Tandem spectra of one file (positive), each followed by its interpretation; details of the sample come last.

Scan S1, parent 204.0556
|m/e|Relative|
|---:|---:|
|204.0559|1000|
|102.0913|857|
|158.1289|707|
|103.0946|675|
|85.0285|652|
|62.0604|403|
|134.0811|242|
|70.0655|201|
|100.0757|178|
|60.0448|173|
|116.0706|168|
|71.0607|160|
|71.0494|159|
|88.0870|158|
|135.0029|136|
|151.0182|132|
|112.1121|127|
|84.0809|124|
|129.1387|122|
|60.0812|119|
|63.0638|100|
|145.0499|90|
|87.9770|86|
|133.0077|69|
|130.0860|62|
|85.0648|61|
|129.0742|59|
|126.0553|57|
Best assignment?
Low-mass fragments fit 130.0860 C6H12NO2+, 126.0553 C6H8NO2+, 88.0870 C3H10N3+, 71.0607 C3H7N2+, 71.0494 C4H7O+, 70.0655 C4H8N+, 62.0604 C2H8NO+, 60.0812 C3H10N+, 60.0448 C2H6NO+. Often a marker: 70.0655 (proline immonium); isomers are possible. Observed at 20 s.

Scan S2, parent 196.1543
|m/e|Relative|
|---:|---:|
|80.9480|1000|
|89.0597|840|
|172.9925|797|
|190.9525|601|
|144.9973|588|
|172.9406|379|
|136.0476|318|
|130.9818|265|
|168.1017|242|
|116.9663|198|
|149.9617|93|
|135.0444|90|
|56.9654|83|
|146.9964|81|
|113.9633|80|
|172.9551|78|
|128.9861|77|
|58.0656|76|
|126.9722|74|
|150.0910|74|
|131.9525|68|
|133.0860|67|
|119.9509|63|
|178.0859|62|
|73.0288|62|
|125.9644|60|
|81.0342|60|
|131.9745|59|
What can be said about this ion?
Ion formula C8H22NO4+; adduct and structure open. This scan alone may not settle the call. Some main peaks are unassigned, so the spectrum may be mixed. Observed at 25 s.

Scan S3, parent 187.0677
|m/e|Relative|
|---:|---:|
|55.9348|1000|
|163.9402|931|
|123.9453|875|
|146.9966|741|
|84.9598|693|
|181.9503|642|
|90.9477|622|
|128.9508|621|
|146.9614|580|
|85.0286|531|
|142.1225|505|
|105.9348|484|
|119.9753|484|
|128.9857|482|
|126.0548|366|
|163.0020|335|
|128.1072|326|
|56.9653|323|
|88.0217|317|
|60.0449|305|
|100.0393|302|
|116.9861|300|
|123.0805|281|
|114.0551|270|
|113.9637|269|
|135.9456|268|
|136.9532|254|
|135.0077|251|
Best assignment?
Low-mass fragments fit 126.0548 C6H8NO2+, 123.0805 C8H11O+, 114.0551 C5H8NO2+, 60.0449 C2H6NO+. Observed at 28 s.

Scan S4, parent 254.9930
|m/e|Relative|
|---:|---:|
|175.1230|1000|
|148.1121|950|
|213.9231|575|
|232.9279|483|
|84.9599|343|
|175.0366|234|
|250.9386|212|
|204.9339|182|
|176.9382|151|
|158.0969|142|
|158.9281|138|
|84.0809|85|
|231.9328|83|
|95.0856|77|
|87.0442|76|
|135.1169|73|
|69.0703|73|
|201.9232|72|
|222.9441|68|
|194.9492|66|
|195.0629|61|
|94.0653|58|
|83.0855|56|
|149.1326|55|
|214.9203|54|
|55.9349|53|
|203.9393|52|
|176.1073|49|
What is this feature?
Neutral losses: SO3 to 175.0366. Observed at 43 s.

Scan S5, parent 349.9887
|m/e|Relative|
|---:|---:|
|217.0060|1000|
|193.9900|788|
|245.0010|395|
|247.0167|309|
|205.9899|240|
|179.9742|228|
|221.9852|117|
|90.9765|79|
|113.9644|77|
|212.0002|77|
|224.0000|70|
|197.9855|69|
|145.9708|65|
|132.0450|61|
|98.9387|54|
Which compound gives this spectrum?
Formula candidates: C9H14NNaO6PS2+ 0.09. Observed at 67 s.

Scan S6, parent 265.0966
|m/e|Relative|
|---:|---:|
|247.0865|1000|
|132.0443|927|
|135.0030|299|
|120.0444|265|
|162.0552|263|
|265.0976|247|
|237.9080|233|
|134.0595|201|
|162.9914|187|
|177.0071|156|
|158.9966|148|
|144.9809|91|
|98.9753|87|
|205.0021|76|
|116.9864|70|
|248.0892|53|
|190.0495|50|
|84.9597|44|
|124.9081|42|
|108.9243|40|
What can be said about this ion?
Neutral losses: H2O to 247.0865. Formula candidates: C16H13N2O2+ 0.91. If right, neutral C16H12N2O2, [M+H]+. Under C16H13N2O2+: main product ions: 247.0865 C16H11N2O+, 162.0552 C9H8NO2+, 134.0595 C8H8NO+, 132.0443 C8H6NO+, 120.0444 C7H6NO+. Observed at 69 s.

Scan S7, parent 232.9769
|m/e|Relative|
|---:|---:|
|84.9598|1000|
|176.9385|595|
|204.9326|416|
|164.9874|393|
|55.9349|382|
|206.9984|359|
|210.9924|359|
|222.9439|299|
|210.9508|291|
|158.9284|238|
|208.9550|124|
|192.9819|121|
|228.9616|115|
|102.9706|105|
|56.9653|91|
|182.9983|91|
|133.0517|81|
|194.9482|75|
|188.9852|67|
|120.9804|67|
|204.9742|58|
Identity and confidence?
Reads as inorganic or metal-containing ion. Estimated probability 0.80. Observed at 73 s.

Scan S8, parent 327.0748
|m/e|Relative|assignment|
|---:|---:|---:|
|247.1188|1000|C12H15N4O2+ loss of SO3|
|150.0552|182|C8H8NO2+|
|134.0475|167|C7H6N2O+•|
|149.0709|93|C8H9N2O+|
|217.0068|54||
|248.1227|54||
|298.9367|52||
|193.9901|46||
Annotation?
Ion formula probably C12H15N4O5S+. Estimated probability 0.68. Observed at 78 s.

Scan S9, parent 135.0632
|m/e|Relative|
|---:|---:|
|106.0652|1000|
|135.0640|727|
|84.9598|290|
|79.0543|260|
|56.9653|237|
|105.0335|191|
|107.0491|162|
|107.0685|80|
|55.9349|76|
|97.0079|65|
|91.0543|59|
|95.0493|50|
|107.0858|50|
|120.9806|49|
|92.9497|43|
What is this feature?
Not annotated. Observed at 89 s.

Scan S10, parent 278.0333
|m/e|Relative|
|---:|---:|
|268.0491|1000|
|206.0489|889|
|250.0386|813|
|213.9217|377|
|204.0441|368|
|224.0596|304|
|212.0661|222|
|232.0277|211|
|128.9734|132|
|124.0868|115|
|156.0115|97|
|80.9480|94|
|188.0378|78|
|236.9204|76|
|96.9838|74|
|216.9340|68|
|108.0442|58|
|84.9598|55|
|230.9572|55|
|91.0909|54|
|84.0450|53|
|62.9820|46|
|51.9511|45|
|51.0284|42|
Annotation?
Neutral losses: CO to 250.0386, CH2O2 to 232.0277. Low-mass fragments fit 108.0442 C6H6NO+, 84.0450 C4H6NO+. Observed at 124 s.

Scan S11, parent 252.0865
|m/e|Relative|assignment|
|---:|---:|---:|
|91.0543|1000|C7H7+|
|134.0448|930|C4H8NO4+|
|88.0395|582|C3H6NO2+|
|116.0343|321|C4H6NO3+|
|210.9510|228||
|200.9194|190||
|228.9607|112||
|228.9136|101||
|84.9597|101||
|252.0867|82|C12H14NO5+ (precursor)|
|74.0239|71|C2H4NO2+|
|229.9937|62||
|117.9977|59||
|185.0918|49||
|244.1069|49||
|148.9783|49||
|95.0094|48||
|58.9497|46||
|73.1055|44||
|95.0156|42||
What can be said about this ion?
Tentatively Phenylacetylaspartic acid, O=C(O)CC(NC(=O)Cc1ccccc1)C(=O)O (C12H13NO5, [M+H]+). Estimated probability 0.57. Observed at 127 s.
Possible structures for C12H13NO5 [M+H]+ (probability): 0.57 Phenylacetylaspartic acid, O=C(O)CC(NC(=O)Cc1ccccc1)C(=O)O; 0.43 other

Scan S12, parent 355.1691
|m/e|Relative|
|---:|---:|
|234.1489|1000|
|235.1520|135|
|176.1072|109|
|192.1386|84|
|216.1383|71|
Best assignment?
Formula candidates: C17H27N2O4S+ 0.14. Observed at 134 s.

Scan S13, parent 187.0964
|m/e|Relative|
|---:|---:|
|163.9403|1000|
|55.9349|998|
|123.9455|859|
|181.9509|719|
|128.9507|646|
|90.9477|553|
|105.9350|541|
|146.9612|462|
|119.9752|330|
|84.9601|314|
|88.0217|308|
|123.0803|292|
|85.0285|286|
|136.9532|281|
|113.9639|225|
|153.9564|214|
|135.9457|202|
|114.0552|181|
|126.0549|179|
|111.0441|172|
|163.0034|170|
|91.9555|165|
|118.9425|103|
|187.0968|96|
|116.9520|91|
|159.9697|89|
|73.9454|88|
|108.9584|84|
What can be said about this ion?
Reads as inorganic or metal-containing ion. Estimated probability 0.80. Observed at 136 s.

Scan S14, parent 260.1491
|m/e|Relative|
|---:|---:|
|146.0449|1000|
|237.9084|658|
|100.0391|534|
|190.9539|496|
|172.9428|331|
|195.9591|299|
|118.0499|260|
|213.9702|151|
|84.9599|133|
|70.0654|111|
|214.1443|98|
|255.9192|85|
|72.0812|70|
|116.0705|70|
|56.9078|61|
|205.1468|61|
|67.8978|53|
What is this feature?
Likely formula C12H21NO5 ([M+H]+, ion C12H22NO5+). Some main peaks are unassigned, so the spectrum may be mixed. Observed at 137 s.

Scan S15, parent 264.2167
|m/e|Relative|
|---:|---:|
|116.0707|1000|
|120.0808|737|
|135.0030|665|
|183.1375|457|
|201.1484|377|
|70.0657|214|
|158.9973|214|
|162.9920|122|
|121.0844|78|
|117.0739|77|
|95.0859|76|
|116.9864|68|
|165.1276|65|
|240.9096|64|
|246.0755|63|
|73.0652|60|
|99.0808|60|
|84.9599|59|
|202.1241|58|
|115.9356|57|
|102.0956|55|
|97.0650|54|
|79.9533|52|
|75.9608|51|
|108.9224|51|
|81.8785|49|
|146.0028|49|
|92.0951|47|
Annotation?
Low-mass fragments fit 73.0652 C4H9O+. Observed at 138 s.

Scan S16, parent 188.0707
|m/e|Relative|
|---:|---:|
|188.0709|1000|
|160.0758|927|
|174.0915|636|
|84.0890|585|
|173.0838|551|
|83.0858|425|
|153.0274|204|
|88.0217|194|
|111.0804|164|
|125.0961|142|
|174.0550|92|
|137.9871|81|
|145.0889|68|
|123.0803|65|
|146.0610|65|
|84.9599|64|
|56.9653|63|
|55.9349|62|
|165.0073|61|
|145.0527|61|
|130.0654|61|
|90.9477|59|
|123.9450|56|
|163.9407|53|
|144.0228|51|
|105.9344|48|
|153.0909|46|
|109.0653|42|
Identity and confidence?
Ion formula probably C11H10NO2+. Some main peaks are unassigned, so the spectrum may be mixed. Observed at 150 s.

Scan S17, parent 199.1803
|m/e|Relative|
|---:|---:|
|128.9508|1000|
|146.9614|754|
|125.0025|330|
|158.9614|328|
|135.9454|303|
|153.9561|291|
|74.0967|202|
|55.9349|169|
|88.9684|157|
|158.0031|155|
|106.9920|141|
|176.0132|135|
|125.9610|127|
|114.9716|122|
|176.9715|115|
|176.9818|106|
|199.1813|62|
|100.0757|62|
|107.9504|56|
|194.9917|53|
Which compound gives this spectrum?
Ion formula probably C11H23N2O+. This scan alone may not settle the call. Some main peaks are unassigned, so the spectrum may be mixed. Observed at 171 s.

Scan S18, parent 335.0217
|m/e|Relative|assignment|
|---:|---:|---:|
|255.0650|1000|C15H11O4+ loss of SO3|
|335.0214|132|C15H11O7S+ (precursor)|
|72.0809|113||
|256.0682|94||
Identity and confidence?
Likely formula C15H10O7S ([M+H]+, ion C15H11O7S+). Estimated probability 0.81. Observed at 188 s.

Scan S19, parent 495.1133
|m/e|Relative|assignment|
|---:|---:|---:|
|243.0653|1000|C14H11O4+|
|215.0704|394|C13H11O3+|
|287.0544|327|C15H11O6+|
|149.0234|313|C8H5O3+|
|305.0656|118|C15H13O7+|
|273.0771|53||
Best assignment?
Likely formula C22H22O13 ([M+H]+, ion C22H23O13+). Estimated probability 0.89. Observed at 194 s.
